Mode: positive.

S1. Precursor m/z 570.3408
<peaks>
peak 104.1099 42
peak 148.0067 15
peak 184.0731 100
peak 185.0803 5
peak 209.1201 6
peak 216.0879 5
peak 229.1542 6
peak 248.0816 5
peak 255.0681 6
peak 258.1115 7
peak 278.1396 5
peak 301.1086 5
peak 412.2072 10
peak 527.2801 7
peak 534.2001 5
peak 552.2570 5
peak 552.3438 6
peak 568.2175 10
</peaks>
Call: A weak lead: LPC 18:1;O3, C26H52NO10P, [M+H]+. A better scan would help confirm this. Estimated probability 0.89. Retention 3.8 min.
Assigned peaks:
- m/z 184.0731 C5H15NO4P+
- m/z 185.0803 C9H13O4+
- m/z 216.0879 C9H14NO5+
- m/z 278.1396 C15H20NO4+
- m/z 412.2072 C17H35NO8P+

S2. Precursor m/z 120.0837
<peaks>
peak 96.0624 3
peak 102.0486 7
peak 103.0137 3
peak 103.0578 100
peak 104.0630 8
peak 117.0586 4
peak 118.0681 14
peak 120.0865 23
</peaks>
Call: Mass differences fit NH3 to 103.0578. Formula candidates: C5H14NS+ (66% of fragment height). Top candidate: [M+H]+ of C5H13NS. Retention 0.5 min.

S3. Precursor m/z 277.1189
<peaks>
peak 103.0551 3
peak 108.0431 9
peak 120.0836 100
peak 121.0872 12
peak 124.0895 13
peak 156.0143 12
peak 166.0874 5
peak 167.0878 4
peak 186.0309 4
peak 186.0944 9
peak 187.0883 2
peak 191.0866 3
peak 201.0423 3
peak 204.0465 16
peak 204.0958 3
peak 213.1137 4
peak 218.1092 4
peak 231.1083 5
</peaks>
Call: Tentative composition C14H17N2O4+. A better scan would help confirm this. Some main peaks are unassigned, so the spectrum may be mixed. Retention 2.8 min.

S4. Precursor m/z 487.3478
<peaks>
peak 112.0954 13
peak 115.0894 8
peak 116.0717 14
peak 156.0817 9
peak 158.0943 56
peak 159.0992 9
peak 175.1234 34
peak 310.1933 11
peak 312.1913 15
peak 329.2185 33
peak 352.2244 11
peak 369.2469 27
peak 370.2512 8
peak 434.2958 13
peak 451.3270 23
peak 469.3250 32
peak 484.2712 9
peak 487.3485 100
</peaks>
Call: C24H47N4O6+; most likely C24H46N4O6 as [M+H]+. No structure assigned. Class: Carboxylic acids and derivatives. A better scan would help confirm this. Estimated probability 0.91. Retention 3.7 min.
Assigned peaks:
- m/z 116.0717 C5H10NO2+
- m/z 156.0817 C11H10N+
- m/z 175.1234 C11H15N2+
- m/z 312.1913 C15H26N3O4+
- m/z 329.2185 C15H29N4O4+
- m/z 369.2469 C18H33N4O4+
- m/z 451.3270 C24H43N4O4+ loss of 2 H2O
- m/z 487.3485 C24H47N4O6+ (precursor)

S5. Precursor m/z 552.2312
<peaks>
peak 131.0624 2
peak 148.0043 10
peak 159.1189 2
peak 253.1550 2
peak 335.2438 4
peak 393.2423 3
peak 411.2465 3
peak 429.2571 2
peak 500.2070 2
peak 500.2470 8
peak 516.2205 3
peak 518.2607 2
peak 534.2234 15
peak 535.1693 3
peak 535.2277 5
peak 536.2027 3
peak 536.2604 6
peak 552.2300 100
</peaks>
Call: Mass differences fit H2O to 534.2234. Retention 4.0 min.

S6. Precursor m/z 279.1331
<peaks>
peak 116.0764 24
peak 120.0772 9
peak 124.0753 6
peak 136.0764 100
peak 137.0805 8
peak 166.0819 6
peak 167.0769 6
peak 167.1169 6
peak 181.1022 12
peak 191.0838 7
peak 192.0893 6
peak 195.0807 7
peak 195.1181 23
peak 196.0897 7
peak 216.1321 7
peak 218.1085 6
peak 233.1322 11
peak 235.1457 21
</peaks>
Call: Tentatively tyrosyl-proline, NC(Cc1ccc(O)cc1)C(=O)N1CCCC1C(=O)O or a related isomer (C14H18N2O4, [M+H]+). Class: Carboxylic acids and derivatives. A better scan would help confirm this. Estimated probability 0.67. Retention 0.8 min.
Assigned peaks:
- m/z 124.0753 C7H10NO+
- m/z 136.0764 C8H10NO+
- m/z 167.1169 C9H15N2O+
- m/z 235.1457 C13H19N2O2+ loss of CO2
Chance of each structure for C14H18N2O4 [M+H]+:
- tyrosyl-proline, NC(Cc1ccc(O)cc1)C(=O)N1CCCC1C(=O)O 48%
- something else 52%

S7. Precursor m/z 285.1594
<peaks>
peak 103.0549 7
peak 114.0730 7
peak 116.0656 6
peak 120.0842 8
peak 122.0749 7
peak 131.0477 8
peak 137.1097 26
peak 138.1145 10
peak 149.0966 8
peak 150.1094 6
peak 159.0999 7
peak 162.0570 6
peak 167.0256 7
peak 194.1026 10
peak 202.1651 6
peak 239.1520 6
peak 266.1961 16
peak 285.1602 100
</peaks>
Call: Tentative composition C17H21N2O2+. Retention 3.1 min.

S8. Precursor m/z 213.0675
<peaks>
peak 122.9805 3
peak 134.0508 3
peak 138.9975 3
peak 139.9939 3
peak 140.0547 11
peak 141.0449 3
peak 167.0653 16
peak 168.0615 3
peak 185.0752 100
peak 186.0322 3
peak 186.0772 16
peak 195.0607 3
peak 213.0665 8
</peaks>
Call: Tentative composition C12H9N2O2+. A better scan would help confirm this. Retention 2.6 min.

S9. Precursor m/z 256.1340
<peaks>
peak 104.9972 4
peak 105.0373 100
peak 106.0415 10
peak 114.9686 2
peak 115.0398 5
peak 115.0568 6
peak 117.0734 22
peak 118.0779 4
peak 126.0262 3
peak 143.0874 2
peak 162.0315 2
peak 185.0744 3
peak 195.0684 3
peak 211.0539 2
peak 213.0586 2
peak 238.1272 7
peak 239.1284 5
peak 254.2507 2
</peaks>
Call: The ion is C16H18NO2+. A better scan would help confirm this. Some main peaks are unassigned, so the spectrum may be mixed. Retention 4.1 min.

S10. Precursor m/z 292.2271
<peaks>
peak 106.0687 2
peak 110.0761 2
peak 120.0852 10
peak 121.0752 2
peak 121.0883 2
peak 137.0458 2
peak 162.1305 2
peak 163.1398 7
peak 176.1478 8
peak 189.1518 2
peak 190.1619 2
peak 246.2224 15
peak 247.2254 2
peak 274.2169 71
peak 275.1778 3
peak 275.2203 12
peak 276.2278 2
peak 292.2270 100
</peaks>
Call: C18H30NO2+; most likely C18H29NO2 as [M+H]+. No structure assigned. A better scan would help confirm this. Estimated probability 0.79. Retention 4.1 min.
Assigned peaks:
- m/z 246.2224 C17H28N+ loss of CH2O2
- m/z 274.2169 C18H28NO+ loss of H2O
- m/z 292.2270 C18H30NO2+ (precursor)

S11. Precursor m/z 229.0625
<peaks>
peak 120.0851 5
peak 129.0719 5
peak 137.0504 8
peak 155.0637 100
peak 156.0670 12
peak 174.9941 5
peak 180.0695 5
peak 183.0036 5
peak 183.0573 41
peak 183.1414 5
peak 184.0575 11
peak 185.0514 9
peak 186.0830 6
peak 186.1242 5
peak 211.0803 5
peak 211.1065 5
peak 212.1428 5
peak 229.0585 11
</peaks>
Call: Tentative composition C12H9N2O3+. A better scan would help confirm this. Some main peaks are unassigned, so the spectrum may be mixed. Retention 3.1 min.

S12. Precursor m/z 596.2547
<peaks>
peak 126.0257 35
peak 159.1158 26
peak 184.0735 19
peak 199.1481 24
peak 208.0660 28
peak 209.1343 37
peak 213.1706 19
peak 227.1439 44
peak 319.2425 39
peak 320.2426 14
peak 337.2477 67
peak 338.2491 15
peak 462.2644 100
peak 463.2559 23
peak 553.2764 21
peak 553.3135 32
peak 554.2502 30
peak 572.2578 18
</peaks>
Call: Tentatively 3-Sulfocholyltaurine, CC(CCC(=O)NCCS(=O)(=O)O)C1CCC2C3C(O)CC4CC(OS(=O)(=O)O)CCC4(C)C3CC(O)C12C or a related isomer (C26H45NO10S2, [M+H]+). Class: Steroids and steroid derivatives. Estimated probability 0.50. Retention 3.9 min.
Assigned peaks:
- m/z 159.1158 C12H15+
- m/z 199.1481 C15H19+
- m/z 209.1343 C13H21S+
- m/z 227.1439 C16H19O+
Chance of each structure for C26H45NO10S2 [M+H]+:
- 3-Sulfocholyltaurine, CC(CCC(=O)NCCS(=O)(=O)O)C1CCC2C3C(O)CC4CC(OS(=O)(=O)O)CCC4(C)C3CC(O)C12C 16%
- CC(CCC(=O)NCCS(=O)(=O)O)C1CCC2C3C(OS(=O)(=O)O)CC4CC(O)CCC4(C)C3CC(O)C12C 6%
- CC(CCC(=O)NCCS(=O)(=O)O)C1CCC2C3C(OS(=O)(=O)O)C(O)C4CC(O)CCC4(C)C3CCC12C 5%
- something else 73%

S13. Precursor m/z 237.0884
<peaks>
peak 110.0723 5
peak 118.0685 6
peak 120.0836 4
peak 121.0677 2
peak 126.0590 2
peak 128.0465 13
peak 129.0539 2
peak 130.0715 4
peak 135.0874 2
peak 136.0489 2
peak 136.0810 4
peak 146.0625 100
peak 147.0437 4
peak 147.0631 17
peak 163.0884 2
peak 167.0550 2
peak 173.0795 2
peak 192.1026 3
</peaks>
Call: The ion is C11H13N2O4+. A better scan would help confirm this. Some main peaks are unassigned, so the spectrum may be mixed. Retention 0.4 min.

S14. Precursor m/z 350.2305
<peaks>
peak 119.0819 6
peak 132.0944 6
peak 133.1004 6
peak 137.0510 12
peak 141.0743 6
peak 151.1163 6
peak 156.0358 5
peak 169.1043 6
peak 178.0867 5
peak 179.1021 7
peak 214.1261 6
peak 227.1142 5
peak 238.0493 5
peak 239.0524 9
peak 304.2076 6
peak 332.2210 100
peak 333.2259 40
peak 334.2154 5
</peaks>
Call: Tentative composition C20H32NO4+. Estimated probability 0.54. Retention 3.7 min.
Assigned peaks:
- m/z 133.1004 C10H13+
- m/z 178.0867 C10H12NO2+
- m/z 332.2210 C20H30NO3+ loss of H2O

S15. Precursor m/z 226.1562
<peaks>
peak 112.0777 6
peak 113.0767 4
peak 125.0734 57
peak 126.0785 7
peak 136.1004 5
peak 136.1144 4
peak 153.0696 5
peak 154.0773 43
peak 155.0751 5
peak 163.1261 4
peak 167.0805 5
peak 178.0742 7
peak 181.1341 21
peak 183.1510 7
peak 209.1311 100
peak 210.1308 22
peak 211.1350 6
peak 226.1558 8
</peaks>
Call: Tentative composition C11H20N3O2+. A better scan would help confirm this. Some main peaks are unassigned, so the spectrum may be mixed. Retention 0.4 min.

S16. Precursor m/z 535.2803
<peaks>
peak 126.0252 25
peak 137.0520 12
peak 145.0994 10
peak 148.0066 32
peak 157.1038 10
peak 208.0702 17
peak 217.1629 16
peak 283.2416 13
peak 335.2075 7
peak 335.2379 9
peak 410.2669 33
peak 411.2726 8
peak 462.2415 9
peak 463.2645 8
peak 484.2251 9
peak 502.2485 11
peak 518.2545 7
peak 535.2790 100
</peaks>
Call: Mass differences fit NH3 to 518.2545. Retention 3.8 min.

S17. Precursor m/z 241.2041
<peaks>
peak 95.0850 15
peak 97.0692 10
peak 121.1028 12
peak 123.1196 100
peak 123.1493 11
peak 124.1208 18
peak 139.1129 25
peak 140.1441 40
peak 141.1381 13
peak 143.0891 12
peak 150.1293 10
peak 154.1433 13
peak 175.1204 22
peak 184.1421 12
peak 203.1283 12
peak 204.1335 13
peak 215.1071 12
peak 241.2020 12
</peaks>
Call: By mass alone: 140.1441 C9H18N+. Retention 4.0 min.

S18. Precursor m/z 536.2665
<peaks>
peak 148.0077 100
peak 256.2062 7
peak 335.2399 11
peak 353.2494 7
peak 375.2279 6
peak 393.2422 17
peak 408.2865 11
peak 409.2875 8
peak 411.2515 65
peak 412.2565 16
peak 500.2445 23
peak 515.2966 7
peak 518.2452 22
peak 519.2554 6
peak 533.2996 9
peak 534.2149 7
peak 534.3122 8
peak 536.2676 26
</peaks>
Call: C26H43NNaO7S+; most likely C26H43NO7S as [M+Na]+. No structure assigned. Retention 4.0 min.

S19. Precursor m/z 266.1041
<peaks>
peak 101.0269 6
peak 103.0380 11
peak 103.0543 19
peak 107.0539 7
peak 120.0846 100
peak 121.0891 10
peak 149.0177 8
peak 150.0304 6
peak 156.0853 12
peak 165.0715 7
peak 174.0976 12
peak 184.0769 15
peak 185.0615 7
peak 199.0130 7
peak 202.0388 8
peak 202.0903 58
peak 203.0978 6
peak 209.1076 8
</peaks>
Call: The ion is C13H16NO5+. A better scan would help confirm this. Some main peaks are unassigned, so the spectrum may be mixed. Retention 2.9 min.

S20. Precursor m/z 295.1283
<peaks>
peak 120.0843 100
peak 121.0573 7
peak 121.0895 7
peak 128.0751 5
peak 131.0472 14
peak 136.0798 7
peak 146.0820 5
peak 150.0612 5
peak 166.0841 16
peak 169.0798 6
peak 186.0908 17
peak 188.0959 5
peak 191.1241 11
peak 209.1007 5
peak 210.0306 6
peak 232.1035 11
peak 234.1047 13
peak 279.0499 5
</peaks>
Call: The ion is C14H19N2O5+. Some main peaks are unassigned, so the spectrum may be mixed. Retention 1.4 min.

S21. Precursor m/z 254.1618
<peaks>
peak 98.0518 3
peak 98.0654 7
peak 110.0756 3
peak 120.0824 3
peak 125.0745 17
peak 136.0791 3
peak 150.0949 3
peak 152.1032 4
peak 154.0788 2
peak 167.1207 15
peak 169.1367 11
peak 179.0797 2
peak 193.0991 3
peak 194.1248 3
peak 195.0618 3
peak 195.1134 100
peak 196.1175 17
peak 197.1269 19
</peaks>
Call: Tentatively Verpacamide A, NC(N)=NCCCC1NC(=O)C2CCCN2C1=O or a related isomer (C11H19N5O2, [M+H]+). A better scan would help confirm this. Estimated probability 0.57. Retention 0.5 min.
Assigned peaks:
- m/z 195.1134 C10H15N2O2+ loss of CH5N3
Chance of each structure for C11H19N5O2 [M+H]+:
- Verpacamide A, NC(N)=NCCCC1NC(=O)C2CCCN2C1=O 57%
- something else 43%

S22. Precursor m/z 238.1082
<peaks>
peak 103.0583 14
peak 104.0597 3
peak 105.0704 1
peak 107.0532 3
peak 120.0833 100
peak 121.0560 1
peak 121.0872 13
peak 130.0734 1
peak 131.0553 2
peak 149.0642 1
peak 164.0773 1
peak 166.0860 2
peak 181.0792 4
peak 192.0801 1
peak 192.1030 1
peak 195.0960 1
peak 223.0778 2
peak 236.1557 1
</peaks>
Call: The ion is C12H16NO4+. A better scan would help confirm this. Some main peaks are unassigned, so the spectrum may be mixed. Retention 3.1 min.

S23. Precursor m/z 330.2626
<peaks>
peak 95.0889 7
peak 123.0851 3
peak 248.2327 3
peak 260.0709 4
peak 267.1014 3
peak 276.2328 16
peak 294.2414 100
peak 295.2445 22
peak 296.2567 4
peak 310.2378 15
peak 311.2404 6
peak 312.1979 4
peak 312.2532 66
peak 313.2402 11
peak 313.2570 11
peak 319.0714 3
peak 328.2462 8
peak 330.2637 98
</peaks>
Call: Tentative composition C18H36NO4+. This ion alone may not settle the call. Estimated probability 0.75. Retention 3.2 min.
Assigned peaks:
- m/z 276.2328 C18H30NO+ loss of 3 H2O
- m/z 294.2414 C18H32NO2+ loss of 2 H2O
- m/z 312.2532 C18H34NO3+ loss of H2O
- m/z 330.2637 C18H36NO4+ (precursor)

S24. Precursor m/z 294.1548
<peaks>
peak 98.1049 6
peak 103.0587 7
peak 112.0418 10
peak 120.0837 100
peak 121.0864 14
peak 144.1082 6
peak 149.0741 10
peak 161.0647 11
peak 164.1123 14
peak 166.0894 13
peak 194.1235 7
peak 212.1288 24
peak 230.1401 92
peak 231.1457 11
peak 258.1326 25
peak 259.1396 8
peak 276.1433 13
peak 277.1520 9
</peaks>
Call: The ion is C12H24NO7+. A better scan would help confirm this. Retention 0.4 min.

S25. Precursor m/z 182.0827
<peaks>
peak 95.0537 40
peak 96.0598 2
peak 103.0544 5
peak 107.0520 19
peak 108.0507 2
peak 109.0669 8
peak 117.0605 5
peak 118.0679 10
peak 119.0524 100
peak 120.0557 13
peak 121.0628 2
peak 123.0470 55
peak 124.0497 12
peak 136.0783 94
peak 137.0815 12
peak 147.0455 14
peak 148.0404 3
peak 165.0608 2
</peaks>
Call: Mass differences fit H2O + NH3 to 147.0455, CH2O2 to 136.0783, CH2O2 + H2O to 118.0679, C2H5NO2 to 107.0520. Formula candidates: C6H16NO3S+ (51% of fragment height). Top candidate: [M+H]+ of C6H15NO3S. Assuming C6H16NO3S+: assigned ions: 136.0783 C5H14NOS+, 123.0470 C4H11O2S+, 119.0524 C5H11OS+, 118.0679 C5H12NS+, 107.0520 C4H11OS+. Retention 0.4 min.

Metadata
Source given for the study: animalia
MS platform: maXis
Preparation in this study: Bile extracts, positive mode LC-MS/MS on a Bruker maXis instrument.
Material: bile
Method: positive mode LC-MS/MS, maXis
Dataset: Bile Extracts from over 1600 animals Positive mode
